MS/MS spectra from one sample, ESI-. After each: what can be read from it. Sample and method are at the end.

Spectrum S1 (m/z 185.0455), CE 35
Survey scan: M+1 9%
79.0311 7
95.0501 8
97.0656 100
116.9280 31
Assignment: Main product ions: 97.0656 C6H9O-, 95.0501 C6H7O-. C8H9O5-; most likely C8H10O5 as [M-H]-. No structure assigned. RT = 5.0 min

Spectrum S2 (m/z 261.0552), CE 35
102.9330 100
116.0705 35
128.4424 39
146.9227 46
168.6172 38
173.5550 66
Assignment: The ion is C9H13N2O5S-. A better scan would help confirm this. Some main peaks are unassigned, so the spectrum may be mixed. RT = 4.4 min

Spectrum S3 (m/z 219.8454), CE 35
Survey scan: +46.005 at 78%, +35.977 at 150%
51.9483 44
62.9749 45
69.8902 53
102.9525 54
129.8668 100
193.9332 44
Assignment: Likely inorganic or metal-containing ion. RT = 3.8 min

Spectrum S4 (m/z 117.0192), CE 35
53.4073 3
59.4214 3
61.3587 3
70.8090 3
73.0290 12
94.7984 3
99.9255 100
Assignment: The ion is C4H5O4-. Some main peaks are unassigned, so the spectrum may be mixed. The spectrum may be mixed. RT = 4.9 min

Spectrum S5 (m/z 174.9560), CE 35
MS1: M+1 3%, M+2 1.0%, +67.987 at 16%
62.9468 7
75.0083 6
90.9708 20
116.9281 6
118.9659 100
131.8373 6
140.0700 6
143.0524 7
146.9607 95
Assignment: Reads as calcium adduct ion (CaC3H3O6-). RT = 3.9 min

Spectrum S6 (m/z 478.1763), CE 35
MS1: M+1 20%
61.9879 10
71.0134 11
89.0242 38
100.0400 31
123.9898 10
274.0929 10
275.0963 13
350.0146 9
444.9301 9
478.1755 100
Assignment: Neutral losses: C8H13NO5 to 275.0963. Ion formula probably C19H29N2O12-. What was isolated is the M+1 isotope of that ion. RT = 4.6 min

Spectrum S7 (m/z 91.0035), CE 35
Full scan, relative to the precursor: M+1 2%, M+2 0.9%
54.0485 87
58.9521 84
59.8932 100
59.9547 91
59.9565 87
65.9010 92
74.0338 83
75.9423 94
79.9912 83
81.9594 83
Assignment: Likely inorganic or metal-containing ion. RT = 3.5 min

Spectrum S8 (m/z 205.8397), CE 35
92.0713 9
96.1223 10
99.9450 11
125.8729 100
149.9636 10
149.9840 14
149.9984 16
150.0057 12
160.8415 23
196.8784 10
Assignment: Likely inorganic or metal-containing ion. RT = 3.9 min

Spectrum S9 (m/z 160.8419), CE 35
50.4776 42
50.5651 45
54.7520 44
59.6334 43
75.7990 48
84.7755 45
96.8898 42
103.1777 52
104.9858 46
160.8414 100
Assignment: Likely inorganic or metal-containing ion. A better scan would help confirm this. RT = 5.2 min

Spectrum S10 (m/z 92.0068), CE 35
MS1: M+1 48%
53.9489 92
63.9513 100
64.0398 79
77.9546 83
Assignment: Likely inorganic or metal-containing ion. RT = 4.4 min

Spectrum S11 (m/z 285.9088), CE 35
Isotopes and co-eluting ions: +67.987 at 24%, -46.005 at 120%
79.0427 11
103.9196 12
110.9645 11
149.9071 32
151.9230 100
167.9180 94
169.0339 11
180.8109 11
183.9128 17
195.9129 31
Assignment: Likely inorganic or metal-containing ion. RT = 4.7 min

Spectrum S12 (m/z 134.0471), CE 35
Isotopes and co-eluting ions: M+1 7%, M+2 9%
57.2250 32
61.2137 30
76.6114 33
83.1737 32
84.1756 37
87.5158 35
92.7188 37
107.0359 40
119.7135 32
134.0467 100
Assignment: Neutral losses: HCN to 107.0359. Ion formula probably C5H4N5-. A better scan would help confirm this. Some main peaks are unassigned, so the spectrum may be mixed. RT = 4.9 min

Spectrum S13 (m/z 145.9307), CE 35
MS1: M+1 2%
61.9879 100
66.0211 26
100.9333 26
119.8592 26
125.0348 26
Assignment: Likely inorganic or metal-containing ion. RT = 3.5 min

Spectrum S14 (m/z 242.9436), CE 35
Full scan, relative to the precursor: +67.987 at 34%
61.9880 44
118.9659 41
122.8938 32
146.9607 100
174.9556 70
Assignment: Likely inorganic or metal-containing ion. RT = 3.4 min

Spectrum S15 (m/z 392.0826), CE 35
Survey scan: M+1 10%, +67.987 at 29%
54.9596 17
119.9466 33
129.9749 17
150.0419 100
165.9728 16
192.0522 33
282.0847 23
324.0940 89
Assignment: C13H15N5NaO8-; most likely C12H15N5O6 as [M-H+HCOONa]-. No structure assigned. This ion alone may not settle the call. RT = 5.2 min

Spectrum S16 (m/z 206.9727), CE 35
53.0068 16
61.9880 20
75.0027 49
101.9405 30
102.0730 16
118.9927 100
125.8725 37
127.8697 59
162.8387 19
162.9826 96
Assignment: Likely inorganic or metal-containing ion. RT = 4.0 min

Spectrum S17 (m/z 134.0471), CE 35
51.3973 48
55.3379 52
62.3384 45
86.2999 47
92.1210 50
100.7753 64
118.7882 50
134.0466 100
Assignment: Ion formula probably C5H4N5-. A better scan would help confirm this. Some main peaks are unassigned, so the spectrum may be mixed. RT = 3.4 min

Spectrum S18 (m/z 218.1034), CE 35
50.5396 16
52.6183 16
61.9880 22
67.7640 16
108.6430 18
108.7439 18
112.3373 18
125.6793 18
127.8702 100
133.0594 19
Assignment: Ion formula probably C9H16NO5-. Some main peaks are unassigned, so the spectrum may be mixed. The spectrum may be mixed. RT = 5.0 min

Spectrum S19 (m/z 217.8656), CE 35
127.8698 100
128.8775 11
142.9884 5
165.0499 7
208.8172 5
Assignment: Likely inorganic or metal-containing ion. RT = 3.3 min

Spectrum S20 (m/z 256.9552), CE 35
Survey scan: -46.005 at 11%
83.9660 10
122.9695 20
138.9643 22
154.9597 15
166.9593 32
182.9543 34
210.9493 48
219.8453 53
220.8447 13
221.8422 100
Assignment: Likely inorganic or metal-containing ion. RT = 3.5 min

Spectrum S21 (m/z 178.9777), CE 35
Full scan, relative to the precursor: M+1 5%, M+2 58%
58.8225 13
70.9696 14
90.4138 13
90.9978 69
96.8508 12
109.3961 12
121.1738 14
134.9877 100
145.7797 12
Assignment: Likely inorganic or metal-containing ion. A better scan would help confirm this. RT = 4.0 min

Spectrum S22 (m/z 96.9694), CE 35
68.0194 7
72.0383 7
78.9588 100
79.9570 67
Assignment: Likely inorganic or metal-containing ion. The spectrum may be mixed. RT = 3.7 min

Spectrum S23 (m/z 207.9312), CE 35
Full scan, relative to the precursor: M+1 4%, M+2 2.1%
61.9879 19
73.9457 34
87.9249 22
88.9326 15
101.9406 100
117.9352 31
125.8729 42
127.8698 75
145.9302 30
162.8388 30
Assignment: Likely inorganic or metal-containing ion. RT = 3.8 min

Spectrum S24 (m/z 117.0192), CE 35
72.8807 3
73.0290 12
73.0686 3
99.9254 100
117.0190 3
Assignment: Likely inorganic or metal-containing ion. The spectrum may be mixed. RT = 4.2 min

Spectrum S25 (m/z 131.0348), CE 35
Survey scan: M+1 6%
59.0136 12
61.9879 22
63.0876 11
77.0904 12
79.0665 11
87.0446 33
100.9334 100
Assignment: Neutral losses: CO2 to 87.0446. Ion formula probably C5H7O4-. Some main peaks are unassigned, so the spectrum may be mixed. RT = 4.1 min

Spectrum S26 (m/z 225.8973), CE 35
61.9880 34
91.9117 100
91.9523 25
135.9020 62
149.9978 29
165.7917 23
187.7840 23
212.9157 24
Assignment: Likely inorganic or metal-containing ion. A better scan would help confirm this. RT = 5.2 min

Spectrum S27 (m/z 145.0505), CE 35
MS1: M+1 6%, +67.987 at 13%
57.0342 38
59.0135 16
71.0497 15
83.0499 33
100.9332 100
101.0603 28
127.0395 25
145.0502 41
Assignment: Neutral losses: H2O to 127.0395, CO2 to 101.0603, C2H2O3 to 71.0497. The ion is C6H9O4-. RT = 3.8 min

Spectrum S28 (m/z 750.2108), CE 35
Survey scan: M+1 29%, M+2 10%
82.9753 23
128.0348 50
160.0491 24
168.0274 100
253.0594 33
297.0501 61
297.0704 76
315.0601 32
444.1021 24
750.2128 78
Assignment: C30H33N9NaO13-; most likely C30H35N9O13 as [M+Na-2H]-. No structure assigned. Likely class: Carboxylic acids and derivatives. This ion alone may not settle the call. RT = 5.3 min

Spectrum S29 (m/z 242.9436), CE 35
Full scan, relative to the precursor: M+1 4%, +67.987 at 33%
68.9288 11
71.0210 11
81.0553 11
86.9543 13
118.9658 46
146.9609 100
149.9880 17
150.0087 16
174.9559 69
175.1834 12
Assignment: Likely inorganic or metal-containing ion. RT = 4.2 min

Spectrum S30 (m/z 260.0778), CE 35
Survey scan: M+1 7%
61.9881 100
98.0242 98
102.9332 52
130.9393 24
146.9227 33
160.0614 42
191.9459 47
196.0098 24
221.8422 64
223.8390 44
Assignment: Neutral losses: C6H10O5 to 98.0242. Fragment formulas: 160.0614 C6H10NO4-, 98.0242 C4H4NO2-. The ion is C10H14NO7-. Some main peaks are unassigned, so the spectrum may be mixed. RT = 4.4 min

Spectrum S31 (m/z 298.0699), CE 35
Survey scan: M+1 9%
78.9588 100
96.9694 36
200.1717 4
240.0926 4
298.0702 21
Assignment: Fragment formulas: 96.9694 H2O4P-, 78.9588 O3P-. C9H17NO8P-; most likely C9H18NO8P as [M-H]-. No structure assigned. RT = 3.7 min.
Possible structures for C9H18NO8P [M-H]- (probability): Phosphopantothenic acid, CC(C)(COP(=O)(O)O)C(O)C(=O)NCCC(=O)O (37%) | CC(NC(=O)C(O)C(C)(C)COP(=O)(O)O)C(=O)O (6%) | something else (57%)

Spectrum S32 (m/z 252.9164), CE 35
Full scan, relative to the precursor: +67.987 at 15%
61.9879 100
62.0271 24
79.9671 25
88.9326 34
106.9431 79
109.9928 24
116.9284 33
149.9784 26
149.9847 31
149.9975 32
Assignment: Likely inorganic or metal-containing ion. A better scan would help confirm this. RT = 3.8 min

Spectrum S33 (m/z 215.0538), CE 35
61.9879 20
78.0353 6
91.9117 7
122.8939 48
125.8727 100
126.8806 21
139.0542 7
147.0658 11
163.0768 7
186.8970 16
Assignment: The ion is C7H12NaO6-. This ion alone may not settle the call. Some main peaks are unassigned, so the spectrum may be mixed. The spectrum may be mixed. RT = 3.9 min

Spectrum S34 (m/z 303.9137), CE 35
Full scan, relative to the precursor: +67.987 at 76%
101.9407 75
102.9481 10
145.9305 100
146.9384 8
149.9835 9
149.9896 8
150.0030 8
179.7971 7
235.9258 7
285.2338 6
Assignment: Likely inorganic or metal-containing ion. RT = 3.4 min

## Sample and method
Organism or sample type: Vibrio cholerae
Mass spectrometer: Thermo Fusion Orbitrap
Study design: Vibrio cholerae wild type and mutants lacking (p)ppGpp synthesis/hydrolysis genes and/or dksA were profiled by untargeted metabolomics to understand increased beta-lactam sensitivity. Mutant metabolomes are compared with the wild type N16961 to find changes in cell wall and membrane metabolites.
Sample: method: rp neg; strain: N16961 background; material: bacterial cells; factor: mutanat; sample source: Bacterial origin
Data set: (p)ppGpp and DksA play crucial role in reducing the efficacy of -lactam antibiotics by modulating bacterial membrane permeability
